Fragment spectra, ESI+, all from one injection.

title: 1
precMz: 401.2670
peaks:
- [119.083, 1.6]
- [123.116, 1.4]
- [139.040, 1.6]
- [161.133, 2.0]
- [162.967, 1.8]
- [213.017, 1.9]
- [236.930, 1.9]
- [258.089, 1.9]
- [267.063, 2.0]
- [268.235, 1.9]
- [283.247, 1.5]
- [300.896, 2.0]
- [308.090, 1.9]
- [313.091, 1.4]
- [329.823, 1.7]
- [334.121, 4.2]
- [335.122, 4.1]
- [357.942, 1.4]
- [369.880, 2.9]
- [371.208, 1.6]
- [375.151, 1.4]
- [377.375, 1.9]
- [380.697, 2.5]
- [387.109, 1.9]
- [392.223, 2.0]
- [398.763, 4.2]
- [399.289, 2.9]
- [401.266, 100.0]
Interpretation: Composition C23H38NaO4+; not identified further. Another ion of the same compound would help confirm this. Eluted at 9.5 min.

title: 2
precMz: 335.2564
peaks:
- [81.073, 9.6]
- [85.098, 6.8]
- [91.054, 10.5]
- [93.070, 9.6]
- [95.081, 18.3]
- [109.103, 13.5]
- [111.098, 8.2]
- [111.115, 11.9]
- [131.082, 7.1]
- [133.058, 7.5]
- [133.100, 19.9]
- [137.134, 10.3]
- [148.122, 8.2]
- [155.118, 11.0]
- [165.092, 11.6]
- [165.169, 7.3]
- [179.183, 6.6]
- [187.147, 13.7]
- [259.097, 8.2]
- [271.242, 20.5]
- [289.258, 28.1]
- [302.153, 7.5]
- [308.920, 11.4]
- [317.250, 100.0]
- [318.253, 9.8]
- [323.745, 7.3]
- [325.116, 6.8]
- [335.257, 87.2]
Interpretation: Ion formula probably C21H35O3+. Eluted at 9.7 min.

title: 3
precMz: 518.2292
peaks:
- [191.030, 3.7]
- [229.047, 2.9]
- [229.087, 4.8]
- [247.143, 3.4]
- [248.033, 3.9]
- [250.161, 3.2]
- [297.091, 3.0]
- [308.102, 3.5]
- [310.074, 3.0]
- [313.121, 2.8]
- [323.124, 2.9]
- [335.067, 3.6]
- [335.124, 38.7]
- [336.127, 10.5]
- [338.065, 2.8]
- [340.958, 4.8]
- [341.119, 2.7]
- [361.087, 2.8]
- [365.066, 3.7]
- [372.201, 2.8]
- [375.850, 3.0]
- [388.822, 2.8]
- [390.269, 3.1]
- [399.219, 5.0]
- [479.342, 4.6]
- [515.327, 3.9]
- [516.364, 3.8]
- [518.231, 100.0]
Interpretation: Ion formula probably C32H33NNaO4+. Another ion of the same compound would help confirm this. Eluted at 9.5 min.
Peak formulas, by exact mass: 518.231: C32H33NNaO4+ precursor; 341.119: C23H17O3+ loss of C9H16NNaO; 308.102: C20H15NNaO+; 297.091: C21H13O2+; 229.087: C14H13O3+; 191.030: C8H8NaO4+

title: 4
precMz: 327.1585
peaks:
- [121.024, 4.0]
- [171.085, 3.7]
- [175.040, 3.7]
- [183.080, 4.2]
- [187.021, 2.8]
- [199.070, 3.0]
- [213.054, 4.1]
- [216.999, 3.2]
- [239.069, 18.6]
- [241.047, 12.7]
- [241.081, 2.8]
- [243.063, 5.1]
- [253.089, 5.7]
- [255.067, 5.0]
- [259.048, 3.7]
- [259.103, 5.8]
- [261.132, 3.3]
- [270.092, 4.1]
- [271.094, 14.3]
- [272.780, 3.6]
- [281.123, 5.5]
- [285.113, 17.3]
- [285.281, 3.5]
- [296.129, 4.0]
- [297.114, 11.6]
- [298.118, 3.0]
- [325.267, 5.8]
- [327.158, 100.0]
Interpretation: Composition C20H23O4+; not identified further. Eluted at 9.6 min.

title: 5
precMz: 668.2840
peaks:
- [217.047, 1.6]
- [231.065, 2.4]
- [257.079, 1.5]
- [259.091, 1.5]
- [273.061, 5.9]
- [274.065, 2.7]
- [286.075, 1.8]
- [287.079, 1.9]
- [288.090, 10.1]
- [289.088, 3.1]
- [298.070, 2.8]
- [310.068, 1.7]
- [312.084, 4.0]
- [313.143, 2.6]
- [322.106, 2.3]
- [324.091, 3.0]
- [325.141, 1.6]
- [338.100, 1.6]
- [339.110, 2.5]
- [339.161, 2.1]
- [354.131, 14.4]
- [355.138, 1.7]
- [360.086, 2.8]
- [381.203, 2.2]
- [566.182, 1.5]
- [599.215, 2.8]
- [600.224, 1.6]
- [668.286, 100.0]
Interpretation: Ion C39H42NO9+, likely [M+H]+ of C39H41NO9; structure open. Class: Quinolines and derivatives. A better scan would help confirm this. Eluted at 9.6 min.
Peak formulas, by exact mass: 668.286: C39H42NO9+ precursor; 600.224: C34H34NO9+ loss of C5H8; 566.182: C33H28NO8+ loss of C6H14O; 381.203: C24H29O4+; 360.086: C21H14NO5+; 355.138: C17H23O8+; 354.131: C20H20NO5+; 338.100: C19H16NO5+; 325.141: C20H21O4+; 322.106: C19H16NO4+; 313.143: C19H21O4+; 312.084: C17H14NO5+; 298.070: C16H12NO5+; 273.061: C11H13O8+; 257.079: C15H13O4+; 231.065: C13H11O4+; 217.047: C12H9O4+
Candidates for C39H41NO9 [M+H]+, with the chance of each: C=CC(C)(C)c1cc2c(O)c3c(c(C(C)(C)C=C)c2oc1=O)OC(C)(C)CC3c1c(OC)cc(O)c2c(=O)c3ccc(O)c(OC)c3[nH]c12, p=15%; none of these, p=85%

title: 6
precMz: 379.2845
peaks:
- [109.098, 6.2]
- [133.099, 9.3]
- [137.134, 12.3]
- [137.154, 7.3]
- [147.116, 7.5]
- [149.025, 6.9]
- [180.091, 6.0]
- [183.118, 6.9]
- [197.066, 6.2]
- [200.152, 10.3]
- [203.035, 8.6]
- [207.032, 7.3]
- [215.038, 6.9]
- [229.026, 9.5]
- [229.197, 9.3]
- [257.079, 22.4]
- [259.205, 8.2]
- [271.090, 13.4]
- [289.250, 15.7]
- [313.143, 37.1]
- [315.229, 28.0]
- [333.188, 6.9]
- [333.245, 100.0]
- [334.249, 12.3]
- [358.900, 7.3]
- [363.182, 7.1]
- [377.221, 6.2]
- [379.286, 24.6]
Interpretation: Ion formula probably C23H39O4+. Eluted at 9.6 min.

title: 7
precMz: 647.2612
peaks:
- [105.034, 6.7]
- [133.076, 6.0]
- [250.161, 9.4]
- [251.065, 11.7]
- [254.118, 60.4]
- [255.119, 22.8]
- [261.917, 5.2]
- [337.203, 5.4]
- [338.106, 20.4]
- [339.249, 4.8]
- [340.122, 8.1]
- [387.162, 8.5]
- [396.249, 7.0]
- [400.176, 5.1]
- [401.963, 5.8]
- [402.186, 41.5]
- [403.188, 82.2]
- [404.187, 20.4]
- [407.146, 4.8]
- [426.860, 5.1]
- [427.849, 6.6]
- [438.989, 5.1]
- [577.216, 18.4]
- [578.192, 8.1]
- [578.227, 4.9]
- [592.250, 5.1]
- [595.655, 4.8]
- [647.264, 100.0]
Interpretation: Ion C38H40NaO8+, likely [M+Na]+ of C38H40O8; structure open. Class: Coumarins and derivatives. A better scan would help confirm this. Eluted at 9.6 min.
Peak formulas, by exact mass: 647.264: C38H40NaO8+ precursor; 251.065: C14H12NaO3+; 105.034: C7H5O+
Candidates for C38H40O8 [M+Na]+, with the chance of each: C=CC(C)(C)c1cc2c(OC3c4c(ccc5ccc(=O)oc45)OC(C)(C)C3O)c3c(c(C(C)(C)C=C)c2oc1=O)OC(C)(C)C=C3, p=27%; none of these, p=73%

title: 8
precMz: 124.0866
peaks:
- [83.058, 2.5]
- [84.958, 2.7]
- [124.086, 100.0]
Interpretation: Composition C6H10N3+; not identified further. A better scan would help confirm this. Eluted at 9.6 min.

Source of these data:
Organism: Citrus sinensis
Instrument: maXis 4G
Preparation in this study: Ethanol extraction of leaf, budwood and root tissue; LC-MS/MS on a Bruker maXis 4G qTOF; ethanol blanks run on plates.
Sample metadata: health: Sick; setting: orchard grove; material: Roots; extract: ethanol; genotype: rootstock Swingle; strain: Hamlin scion; disease rating: 3
Data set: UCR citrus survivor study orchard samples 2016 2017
